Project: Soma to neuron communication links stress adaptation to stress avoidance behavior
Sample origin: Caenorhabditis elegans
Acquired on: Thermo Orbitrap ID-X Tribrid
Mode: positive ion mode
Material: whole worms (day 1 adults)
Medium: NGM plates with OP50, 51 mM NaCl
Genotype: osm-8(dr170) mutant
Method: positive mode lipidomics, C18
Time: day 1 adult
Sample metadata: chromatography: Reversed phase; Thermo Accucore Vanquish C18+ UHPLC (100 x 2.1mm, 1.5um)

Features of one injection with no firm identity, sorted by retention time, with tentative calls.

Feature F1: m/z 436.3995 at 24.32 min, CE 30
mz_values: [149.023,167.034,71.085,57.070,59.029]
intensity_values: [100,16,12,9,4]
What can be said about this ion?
Ion formula probably C24H54NO5+. The call may need more than this one scan. The spectrum may be mixed.

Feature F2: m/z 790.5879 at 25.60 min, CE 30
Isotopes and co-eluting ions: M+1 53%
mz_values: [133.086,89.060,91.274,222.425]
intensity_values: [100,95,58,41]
ion: ["C6H13O3+","C4H9O2+",null,null]
What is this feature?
Ion formula probably C39H84NO14+. (p = 0.67).
Possible structures for C39H80O14 [M+NH4]+ (probability): CCCCCCCCCCCCCOCCOCCOCCOCCOCCOCCOCCOCCOCCOCCOCCOCCOCCO 0.16 | CC(C)CCCCCCCCCCOCCOCCOCCOCCOCCOCCOCCOCCOCCOCCOCCOCCOCCO 0.03 | none of these 0.81

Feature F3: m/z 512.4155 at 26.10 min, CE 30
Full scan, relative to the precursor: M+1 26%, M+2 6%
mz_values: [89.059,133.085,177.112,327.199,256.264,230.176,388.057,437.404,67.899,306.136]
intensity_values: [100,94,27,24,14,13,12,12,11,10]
ion: ["C4H9O2+","C6H13O3+","C8H17O4+",null,null,null,null,null,null,null]
Best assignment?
Ion formula probably C26H58NO8+. The call may need more than this one scan. (p = 0.83).
Possible structures for C26H54O8 [M+NH4]+ (probability): Dodecylheptaglycol, CCCCCCCCCCCCOCCOCCOCCOCCOCCOCCOCCO 0.44 | none of these 0.56

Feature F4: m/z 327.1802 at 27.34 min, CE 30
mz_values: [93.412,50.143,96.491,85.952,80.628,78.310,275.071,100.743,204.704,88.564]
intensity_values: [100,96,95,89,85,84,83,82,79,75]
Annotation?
Ion formula probably C17H27O6+. This ion alone may not settle the call. Much of the strong signal is not assigned to this ion. The spectrum may be mixed.

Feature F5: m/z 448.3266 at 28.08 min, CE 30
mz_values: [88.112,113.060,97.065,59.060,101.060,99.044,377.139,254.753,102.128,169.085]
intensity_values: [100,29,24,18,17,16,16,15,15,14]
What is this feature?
Formula candidates: C23H46NO7+ (score 0.60, explains 55%). Assuming C23H46NO7+: main product ions: 169.085 C9H13O3+, 113.060 C6H9O2+, 101.060 C5H9O2+, 99.044 C5H7O2+, 97.065 C6H9O+. The spectrum may be mixed.

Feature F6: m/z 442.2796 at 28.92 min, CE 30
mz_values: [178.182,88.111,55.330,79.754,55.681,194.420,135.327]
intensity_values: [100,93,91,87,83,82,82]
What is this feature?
Ion formula probably C23H40NO7+. This ion alone may not settle the call. Much of the strong signal is not assigned to this ion. The spectrum may be mixed.

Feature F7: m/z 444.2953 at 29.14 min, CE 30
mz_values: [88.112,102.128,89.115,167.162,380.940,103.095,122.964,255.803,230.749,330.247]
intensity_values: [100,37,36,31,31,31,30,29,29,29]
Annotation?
Small ions: 102.128 C6H16N+, 88.112 C5H14N+. The spectrum may be mixed.

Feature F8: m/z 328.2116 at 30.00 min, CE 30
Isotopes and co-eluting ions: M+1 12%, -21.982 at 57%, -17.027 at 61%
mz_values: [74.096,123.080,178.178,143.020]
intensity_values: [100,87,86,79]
ion: ["C4H12N+","C8H11O+",null,"C5H5NO4+•"]
What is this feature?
Ion formula probably C17H30NO5+. This ion alone may not settle the call. (p = 0.84)
